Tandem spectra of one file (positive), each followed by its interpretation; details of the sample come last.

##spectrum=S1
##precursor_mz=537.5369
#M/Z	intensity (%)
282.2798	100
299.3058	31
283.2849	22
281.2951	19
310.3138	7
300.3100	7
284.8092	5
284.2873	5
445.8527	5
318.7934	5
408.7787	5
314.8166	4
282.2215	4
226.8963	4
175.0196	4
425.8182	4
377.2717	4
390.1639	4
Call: Tentative composition C34H69N2O2+. A better scan would help confirm this. It comes off at 10.8 min.
Possible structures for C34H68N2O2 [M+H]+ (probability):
- N-[2-(hexadecanoylamino)ethyl]hexadecanamide, CCCCCCCCCCCCCCCC(=O)NCCNC(=O)CCCCCCCCCCCCCCC, p=0.24
- 2-hexyl-N-[2-(2-hexyldecanoylamino)ethyl]decanamide, CCCCCCCCC(CCCCCC)C(=O)NCCNC(=O)C(CCCCCC)CCCCCCCC, p=0.04
- other, p=0.72
Annotated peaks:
- 299.3058 C18H39N2O+
- 282.2798 C18H36NO+
- 281.2951 C18H37N2+

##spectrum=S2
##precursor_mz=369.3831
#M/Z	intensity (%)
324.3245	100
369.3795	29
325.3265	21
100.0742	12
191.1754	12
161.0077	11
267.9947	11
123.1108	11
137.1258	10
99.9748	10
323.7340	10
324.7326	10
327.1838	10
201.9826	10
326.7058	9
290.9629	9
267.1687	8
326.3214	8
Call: Likely formula C23H48N2O ([M+H]+, ion C23H49N2O+). It comes off at 8.5 min.

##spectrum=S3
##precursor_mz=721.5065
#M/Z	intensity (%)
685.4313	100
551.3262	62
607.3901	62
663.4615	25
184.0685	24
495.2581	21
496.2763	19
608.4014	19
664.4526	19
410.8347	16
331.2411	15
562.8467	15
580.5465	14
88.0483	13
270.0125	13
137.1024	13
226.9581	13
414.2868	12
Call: Tentative composition C44H70N2O4P+. This ion alone may not settle the call. It comes off at 10.0 min.

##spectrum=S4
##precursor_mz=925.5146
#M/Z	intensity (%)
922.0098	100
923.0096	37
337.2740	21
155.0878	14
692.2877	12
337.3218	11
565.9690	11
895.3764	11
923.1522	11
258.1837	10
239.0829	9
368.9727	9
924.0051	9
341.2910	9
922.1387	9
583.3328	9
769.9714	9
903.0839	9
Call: Tentative composition C45H83O15P2+. A better scan would help confirm this. Much of the strong signal is not assigned to this ion. It comes off at 7.0 min.

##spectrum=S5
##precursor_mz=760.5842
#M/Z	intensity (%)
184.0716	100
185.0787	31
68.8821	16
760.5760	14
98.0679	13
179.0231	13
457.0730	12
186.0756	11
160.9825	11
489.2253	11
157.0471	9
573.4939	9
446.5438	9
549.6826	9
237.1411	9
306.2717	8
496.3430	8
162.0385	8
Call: Composition C42H83NO8P+; not identified further. It comes off at 8.6 min.

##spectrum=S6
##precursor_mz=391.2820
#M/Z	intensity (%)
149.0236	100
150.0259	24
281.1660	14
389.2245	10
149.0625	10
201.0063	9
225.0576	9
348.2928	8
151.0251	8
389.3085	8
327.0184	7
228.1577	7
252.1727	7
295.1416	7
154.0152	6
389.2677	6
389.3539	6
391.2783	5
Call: Tentative composition C22H40NaO4+. It comes off at 9.9 min.

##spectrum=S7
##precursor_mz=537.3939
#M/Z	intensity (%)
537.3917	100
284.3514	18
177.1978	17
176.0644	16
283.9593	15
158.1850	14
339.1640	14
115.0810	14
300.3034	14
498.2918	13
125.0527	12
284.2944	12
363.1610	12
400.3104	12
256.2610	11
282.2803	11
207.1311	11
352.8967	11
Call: Tentative composition C35H53O4+. A better scan would help confirm this. Much of the strong signal is not assigned to this ion. It comes off at 8.9 min.

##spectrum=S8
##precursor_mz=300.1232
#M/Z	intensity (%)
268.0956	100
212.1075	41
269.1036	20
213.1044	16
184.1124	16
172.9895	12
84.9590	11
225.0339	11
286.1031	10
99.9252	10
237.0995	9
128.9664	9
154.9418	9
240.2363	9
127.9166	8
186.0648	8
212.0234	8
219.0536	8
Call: Likely formula C17H17NO4 ([M+H]+, ion C17H18NO4+). It comes off at 5.7 min.
Annotated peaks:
- 269.1036 C16H15NO3+•
- 268.0956 C16H14NO3+ (CH4O lost)
- 212.1075 C14H14NO+ (C3H4O3 lost)
- 184.1124 C13H14N+

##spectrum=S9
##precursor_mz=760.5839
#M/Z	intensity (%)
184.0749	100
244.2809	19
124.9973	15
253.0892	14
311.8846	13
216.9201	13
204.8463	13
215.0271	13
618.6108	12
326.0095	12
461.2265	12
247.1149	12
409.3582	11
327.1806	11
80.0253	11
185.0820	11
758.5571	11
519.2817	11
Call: [M+H]+ of PC 34:1, C42H82NO8P. It comes off at 8.7 min.

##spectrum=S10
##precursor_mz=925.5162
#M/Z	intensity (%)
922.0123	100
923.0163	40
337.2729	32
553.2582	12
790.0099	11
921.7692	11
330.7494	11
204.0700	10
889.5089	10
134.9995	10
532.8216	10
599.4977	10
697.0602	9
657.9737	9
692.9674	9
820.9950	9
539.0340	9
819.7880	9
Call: Tentative composition C45H83O15P2+. A better scan would help confirm this. Much of the strong signal is not assigned to this ion. It comes off at 7.0 min.

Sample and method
Mass spectrometer: maXis
Study design: Untargeted metabolomics of duodenum tissue from germ-free and specific-pathogen-free mice to see how the gut microbiota shapes the small-intestine metabolome, including bile acids. Several animals per group, with QC mixes and blanks.
Run type: pooled QC
Method: C18 reverse phase, ESI positive, maXis impact HD
Project: GF vs. SPF Mouse Duodenum
